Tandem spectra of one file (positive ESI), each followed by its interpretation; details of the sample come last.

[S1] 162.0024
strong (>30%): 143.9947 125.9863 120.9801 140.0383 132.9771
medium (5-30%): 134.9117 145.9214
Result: Reads as inorganic or metal-containing ion. This scan alone may not settle the call. Confidence 0.74. Retention 66 s.

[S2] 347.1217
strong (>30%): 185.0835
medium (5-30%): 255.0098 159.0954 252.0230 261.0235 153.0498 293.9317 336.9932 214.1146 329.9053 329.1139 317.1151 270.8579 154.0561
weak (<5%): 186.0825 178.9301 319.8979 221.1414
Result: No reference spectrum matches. Tentative formulas, best first: C18H20FN2O2S+ (59% of fragment height). Precursor loses H2O to 329.1139. Retention 134 s.

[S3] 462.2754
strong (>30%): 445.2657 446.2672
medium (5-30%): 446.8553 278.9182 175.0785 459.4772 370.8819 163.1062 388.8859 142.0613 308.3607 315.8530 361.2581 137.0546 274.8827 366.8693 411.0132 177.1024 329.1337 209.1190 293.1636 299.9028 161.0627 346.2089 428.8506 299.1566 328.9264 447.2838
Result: Ion formula probably C28H36N3O3+. Some main peaks are unassigned, so the spectrum may be mixed. Retention 149 s.

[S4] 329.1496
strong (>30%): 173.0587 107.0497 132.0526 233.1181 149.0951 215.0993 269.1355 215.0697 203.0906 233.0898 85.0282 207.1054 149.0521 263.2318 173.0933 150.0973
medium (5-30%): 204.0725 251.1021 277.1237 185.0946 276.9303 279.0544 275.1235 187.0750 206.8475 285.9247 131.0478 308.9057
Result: Ion formula probably C18H21N2O4+. Confidence 0.54. Retention 154 s.
Peak assignments: 85.0282: C4H5O2+ | 107.0497: C7H7O+ | 131.0478: C9H7O+ | 149.0951: C10H13O+ | 173.0587: C11H9O2+ | 173.0933: C7H13N2O3+ | 185.0946: C13H13O+ | 187.0750: C12H11O2+ | 215.0697: C13H11O3+ | 233.0898: C12H13N2O3+ | 233.1181: C14H17O3+ | 251.1021: C12H15N2O4+

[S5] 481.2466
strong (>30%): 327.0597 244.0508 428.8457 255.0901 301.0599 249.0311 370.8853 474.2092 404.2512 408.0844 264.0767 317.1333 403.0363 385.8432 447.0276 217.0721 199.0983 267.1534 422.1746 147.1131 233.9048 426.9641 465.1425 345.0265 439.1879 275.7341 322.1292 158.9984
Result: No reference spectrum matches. Formula: undetermined. Precursor loses C3H9N to 422.1746. Retention 163 s.

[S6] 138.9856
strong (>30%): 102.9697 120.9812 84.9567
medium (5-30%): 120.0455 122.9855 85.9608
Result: Reads as inorganic or metal-containing ion. This scan alone may not settle the call. Confidence 0.70. Retention 171 s.

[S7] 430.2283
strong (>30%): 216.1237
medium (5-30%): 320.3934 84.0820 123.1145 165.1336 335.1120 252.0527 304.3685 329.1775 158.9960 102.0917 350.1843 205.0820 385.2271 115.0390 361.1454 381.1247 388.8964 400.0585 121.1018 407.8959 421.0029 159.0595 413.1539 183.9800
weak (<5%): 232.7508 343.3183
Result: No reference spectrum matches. Formula: undetermined. Small ions: 121.1018 C9H13+, 84.0820 C5H10N+. Retention 179 s.

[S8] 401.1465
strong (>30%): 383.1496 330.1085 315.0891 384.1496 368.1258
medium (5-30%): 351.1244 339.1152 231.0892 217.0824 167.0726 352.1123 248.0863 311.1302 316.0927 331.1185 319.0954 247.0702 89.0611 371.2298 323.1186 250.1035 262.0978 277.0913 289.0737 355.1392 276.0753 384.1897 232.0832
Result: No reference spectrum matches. Formula: undetermined. Precursor loses CH2O2 to 355.1392. Small ions: 89.0611 C4H9O2+. Retention 185 s.

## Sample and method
Source: Homo sapiens
Acquired on: maXis
Extract: ethanol-water 1:1
Clinical group: healthy
Material: facial skin swab
Method: C18 reverse phase, ESI positive, maXis
Project: Shiseido skin samples
